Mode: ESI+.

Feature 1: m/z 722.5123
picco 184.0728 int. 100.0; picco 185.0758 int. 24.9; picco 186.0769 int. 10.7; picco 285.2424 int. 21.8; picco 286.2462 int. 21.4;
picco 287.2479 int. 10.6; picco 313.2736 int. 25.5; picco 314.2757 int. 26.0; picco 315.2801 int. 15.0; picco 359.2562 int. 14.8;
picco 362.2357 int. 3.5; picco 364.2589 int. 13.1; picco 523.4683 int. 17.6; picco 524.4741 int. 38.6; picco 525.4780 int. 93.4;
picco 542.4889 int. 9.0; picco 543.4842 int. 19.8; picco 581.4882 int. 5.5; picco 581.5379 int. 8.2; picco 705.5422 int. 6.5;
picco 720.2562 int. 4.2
Composition C41H73NO7P+; not identified further. Class: Glycerophospholipids. This scan alone may not settle the call. (p = 0.94). Elutes at 381 s.
Peak assignments: 184.0728: C5H15NO4P+ | 285.2424: C17H33O3+ | 313.2736: C19H37O3+ | 359.2562: C23H35O3+ | 364.2589: C22H36O4+•

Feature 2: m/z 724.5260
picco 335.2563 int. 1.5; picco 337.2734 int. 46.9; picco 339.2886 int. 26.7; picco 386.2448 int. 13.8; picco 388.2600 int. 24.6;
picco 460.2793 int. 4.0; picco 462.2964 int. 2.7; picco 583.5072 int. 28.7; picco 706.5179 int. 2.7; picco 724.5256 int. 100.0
A weak lead: PE O-36:5, C41H74NO7P, [M+H]+. (p = 0.64). Elutes at 384 s.
Peak assignments: 337.2734: C21H37O3+ | 339.2886: C21H39O3+ | 386.2448: C20H37NO4P+ | 388.2600: C20H39NO4P+ | 462.2964: C23H45NO6P+ | 583.5072: C39H67O3+ loss of C2H8NO4P | 706.5179: C41H73NO6P+ loss of H2O | 724.5256: C41H75NO7P+ precursor

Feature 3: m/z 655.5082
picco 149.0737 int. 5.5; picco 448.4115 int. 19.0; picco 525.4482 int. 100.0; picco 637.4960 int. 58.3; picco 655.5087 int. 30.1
Ion formula probably C37H71N2O5S+. (p = 0.53). Elutes at 391 s.
Peak assignments: 149.0737: C5H13N2OS+ | 637.4960: C37H69N2O4S+ loss of H2O | 655.5087: C37H71N2O5S+ precursor

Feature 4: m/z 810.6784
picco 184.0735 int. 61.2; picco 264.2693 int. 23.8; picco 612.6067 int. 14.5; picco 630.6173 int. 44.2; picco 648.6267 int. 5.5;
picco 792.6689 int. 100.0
Precursor loses H2O to 792.6689, C6H12O6 to 630.6173. No confident formula. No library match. Elutes at 398 s.

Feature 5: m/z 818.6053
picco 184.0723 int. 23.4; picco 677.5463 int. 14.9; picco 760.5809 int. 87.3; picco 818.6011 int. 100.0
Ion formula probably C48H85NO7P+. (p = 0.70). Elutes at 402 s.
Peak assignments: 184.0723: C9H12O4+• | 760.5809: C46H81O6P+• | 818.6011: C48H85NO7P+ precursor

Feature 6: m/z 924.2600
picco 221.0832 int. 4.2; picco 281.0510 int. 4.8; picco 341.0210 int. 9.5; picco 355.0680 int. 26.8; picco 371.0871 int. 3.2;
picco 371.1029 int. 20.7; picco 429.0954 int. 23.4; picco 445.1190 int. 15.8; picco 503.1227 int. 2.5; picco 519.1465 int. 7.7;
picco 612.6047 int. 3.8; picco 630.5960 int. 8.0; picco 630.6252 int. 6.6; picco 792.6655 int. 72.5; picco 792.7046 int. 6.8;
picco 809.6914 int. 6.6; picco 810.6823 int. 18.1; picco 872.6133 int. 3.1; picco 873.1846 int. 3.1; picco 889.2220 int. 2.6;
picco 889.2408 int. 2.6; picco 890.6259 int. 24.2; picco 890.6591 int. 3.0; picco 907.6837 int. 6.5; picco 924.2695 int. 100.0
Reads as siloxane background ion. This scan alone may not settle the call. (p = 0.89). Elutes at 403 s.

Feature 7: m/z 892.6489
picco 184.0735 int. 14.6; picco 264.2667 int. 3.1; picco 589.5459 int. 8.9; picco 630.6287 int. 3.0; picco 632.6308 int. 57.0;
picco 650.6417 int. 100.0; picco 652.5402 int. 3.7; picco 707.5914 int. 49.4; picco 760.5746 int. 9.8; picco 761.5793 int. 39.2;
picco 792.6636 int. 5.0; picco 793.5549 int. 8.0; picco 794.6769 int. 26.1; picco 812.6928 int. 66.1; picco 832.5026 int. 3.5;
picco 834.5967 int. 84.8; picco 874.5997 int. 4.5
A weak lead: SHexCer 42:1;O2, C48H93NO11S, [M+H]+. (p = 0.59). Elutes at 411 s.
Peak assignments: 184.0735: C9H12O4+• | 793.5549: C42H81O11S+ loss of C6H13N | 794.6769: C44H92NO10+ loss of C4H2OS | 812.6928: C48H94NO8+ loss of SO3

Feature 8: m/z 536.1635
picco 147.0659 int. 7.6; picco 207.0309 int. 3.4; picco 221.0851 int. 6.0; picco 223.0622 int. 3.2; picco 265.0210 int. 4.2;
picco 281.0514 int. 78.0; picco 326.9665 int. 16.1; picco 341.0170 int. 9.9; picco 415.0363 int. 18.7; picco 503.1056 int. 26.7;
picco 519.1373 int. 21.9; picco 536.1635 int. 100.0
Reads as siloxane background ion. (p = 0.95). Elutes at 414 s.

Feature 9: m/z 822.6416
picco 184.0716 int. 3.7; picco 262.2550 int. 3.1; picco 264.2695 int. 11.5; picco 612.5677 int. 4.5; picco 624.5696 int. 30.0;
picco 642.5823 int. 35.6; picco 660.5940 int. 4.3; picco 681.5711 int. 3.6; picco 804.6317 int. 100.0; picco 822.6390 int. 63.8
Precursor loses H2O to 804.6317, C6H12O6 to 642.5823. No confident formula. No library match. Elutes at 415 s.

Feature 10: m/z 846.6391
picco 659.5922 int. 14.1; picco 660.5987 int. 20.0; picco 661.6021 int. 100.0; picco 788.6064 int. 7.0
A weak lead: PC O-42:7, C50H88NO7P, [M+H]+. This scan alone may not settle the call. (p = 0.56). Elutes at 416 s.

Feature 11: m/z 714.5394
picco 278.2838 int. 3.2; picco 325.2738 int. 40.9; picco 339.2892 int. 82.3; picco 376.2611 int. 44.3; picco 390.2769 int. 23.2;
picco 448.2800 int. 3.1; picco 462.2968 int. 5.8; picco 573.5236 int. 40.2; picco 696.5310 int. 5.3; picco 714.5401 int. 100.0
Ion formula probably C40H77NO7P+. Elutes at 417 s.
Peak assignments: 325.2738: C20H37O3+ | 339.2892: C21H39O3+ | 376.2611: C19H39NO4P+ | 390.2769: C20H41NO4P+ | 462.2968: C23H45NO6P+ | 573.5236: C38H69O3+ loss of C2H8NO4P | 696.5310: C40H75NO6P+ loss of H2O | 714.5401: C40H77NO7P+ precursor

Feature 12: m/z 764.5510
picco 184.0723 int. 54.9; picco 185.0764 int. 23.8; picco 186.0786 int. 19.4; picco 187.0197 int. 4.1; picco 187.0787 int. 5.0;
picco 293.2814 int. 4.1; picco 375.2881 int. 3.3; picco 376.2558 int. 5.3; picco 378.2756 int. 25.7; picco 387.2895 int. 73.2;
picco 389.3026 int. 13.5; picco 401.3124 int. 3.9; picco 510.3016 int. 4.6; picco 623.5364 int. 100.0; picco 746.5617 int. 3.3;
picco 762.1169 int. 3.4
Composition C44H79NO7P+; not identified further. Elutes at 417 s.

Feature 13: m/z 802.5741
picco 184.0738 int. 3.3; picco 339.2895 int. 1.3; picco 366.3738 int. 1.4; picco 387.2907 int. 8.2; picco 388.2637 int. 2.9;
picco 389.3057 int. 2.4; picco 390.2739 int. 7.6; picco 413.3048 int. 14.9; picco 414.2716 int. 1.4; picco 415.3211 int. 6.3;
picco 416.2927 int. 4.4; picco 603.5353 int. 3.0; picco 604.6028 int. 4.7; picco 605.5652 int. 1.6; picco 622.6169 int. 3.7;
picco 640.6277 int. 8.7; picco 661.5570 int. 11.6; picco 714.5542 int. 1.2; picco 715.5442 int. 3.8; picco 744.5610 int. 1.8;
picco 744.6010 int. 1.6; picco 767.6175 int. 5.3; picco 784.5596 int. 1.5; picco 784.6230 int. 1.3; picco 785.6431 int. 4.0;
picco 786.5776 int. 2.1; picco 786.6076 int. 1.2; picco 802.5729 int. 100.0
Ion formula probably C47H81NO7P+. Class: Glycerophospholipids. (p = 0.81). Elutes at 418 s.
Peak assignments: 184.0738: C5H15NO4P+ | 339.2895: C21H39O3+ | 366.3738: C24H48NO+ | 387.2907: C25H39O3+ | 389.3057: C25H41O3+ | 415.3211: C27H43O3+ | 603.5353: C39H71O4+ loss of C8H10NO3P | 661.5570: C45H73O3+ loss of C2H8NO4P | 715.5442: C44H76O5P+ loss of C3H5NO2 | 784.5596: C47H79NO6P+ loss of H2O | 802.5729: C47H81NO7P+ precursor

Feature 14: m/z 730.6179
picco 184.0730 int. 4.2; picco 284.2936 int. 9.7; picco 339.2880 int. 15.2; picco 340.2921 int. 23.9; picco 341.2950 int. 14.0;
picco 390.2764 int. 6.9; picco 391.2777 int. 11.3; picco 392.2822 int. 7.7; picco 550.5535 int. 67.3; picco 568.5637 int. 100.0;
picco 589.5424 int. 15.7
Probably HexCer 36:0;O2, C42H83NO8, as [M+H]+. (p = 0.77). Elutes at 420 s.
Peak assignments: 284.2936: C18H38NO+ | 339.2880: C21H39O3+ | 392.2822: C23H38NO4+ | 550.5535: C36H72NO2+ loss of C6H12O6 | 568.5637: C36H74NO3+ loss of C6H10O5 | 589.5424: C35H73O6+ loss of C7H11NO2

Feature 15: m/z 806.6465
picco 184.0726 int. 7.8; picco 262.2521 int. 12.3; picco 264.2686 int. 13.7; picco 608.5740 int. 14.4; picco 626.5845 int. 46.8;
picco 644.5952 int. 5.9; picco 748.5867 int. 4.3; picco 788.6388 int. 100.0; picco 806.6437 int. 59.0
Precursor loses H2O to 788.6388, C6H12O6 to 626.5845. No confident formula. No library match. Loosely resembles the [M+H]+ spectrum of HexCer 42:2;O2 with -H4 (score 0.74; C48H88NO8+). Elutes at 425 s.

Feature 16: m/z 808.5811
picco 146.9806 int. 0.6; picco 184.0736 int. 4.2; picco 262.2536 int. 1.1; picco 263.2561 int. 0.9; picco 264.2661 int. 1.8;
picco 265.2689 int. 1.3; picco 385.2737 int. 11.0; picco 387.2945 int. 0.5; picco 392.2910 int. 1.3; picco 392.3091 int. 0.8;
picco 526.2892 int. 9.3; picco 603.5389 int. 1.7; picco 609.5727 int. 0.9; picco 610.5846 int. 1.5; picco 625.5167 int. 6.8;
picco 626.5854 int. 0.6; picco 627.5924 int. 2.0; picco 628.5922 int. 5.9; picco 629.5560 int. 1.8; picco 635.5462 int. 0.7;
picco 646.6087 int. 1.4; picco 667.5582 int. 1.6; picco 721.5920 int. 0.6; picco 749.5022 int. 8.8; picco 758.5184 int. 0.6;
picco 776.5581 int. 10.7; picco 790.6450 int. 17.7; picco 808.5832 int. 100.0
Ion formula probably C44H84NNaO8P+. Class: Glycerophospholipids. (p = 0.59). Elutes at 425 s.
Peak assignments: 262.2536: C18H32N+ | 264.2661: C16H35NNa+ | 526.2892: C25H46NNaO7P+ | 627.5924: C39H79O5+ loss of C5H5NNaO3P | 776.5581: C43H80NNaO7P+ loss of CH4O | 808.5832: C44H84NNaO8P+ precursor

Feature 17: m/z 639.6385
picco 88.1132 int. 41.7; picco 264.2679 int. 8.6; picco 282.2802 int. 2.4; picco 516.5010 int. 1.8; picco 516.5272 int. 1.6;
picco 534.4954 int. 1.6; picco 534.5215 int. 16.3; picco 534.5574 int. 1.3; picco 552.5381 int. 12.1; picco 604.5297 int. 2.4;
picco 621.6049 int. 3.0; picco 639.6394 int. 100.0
By mass alone: 88.1132 C5H14N+. Tentative formulas, best first: C40H83N2O3+ (62% of fragment height). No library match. Elutes at 427 s.

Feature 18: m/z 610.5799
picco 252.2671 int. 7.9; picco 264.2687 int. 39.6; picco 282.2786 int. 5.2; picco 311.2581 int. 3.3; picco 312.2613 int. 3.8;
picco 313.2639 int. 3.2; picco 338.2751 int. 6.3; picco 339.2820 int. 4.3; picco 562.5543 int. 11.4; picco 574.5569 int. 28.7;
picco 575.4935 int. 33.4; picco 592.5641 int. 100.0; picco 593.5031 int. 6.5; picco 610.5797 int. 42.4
Ion formula probably C38H76NO4+. This scan alone may not settle the call. (p = 0.67). Elutes at 429 s.
Peak assignments: 264.2687: C18H34N+ | 282.2786: C18H36NO+ | 562.5543: C37H72NO2+ loss of CH4O2 | 574.5569: C38H72NO2+ loss of 2 H2O | 592.5641: C38H74NO3+ loss of H2O | 610.5797: C38H76NO4+ precursor

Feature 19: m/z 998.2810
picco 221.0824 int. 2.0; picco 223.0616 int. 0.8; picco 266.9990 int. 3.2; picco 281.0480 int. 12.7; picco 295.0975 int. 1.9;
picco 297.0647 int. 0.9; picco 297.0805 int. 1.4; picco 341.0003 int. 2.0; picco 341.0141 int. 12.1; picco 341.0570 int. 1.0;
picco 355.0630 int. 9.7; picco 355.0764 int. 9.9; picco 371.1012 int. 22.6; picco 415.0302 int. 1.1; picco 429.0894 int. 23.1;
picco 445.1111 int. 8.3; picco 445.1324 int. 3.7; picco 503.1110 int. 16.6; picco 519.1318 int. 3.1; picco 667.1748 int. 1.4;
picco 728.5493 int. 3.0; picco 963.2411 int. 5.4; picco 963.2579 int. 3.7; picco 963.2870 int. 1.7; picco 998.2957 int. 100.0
Reads as siloxane background ion. (p = 0.95). Elutes at 434 s.

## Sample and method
Run type: pooled QC
Data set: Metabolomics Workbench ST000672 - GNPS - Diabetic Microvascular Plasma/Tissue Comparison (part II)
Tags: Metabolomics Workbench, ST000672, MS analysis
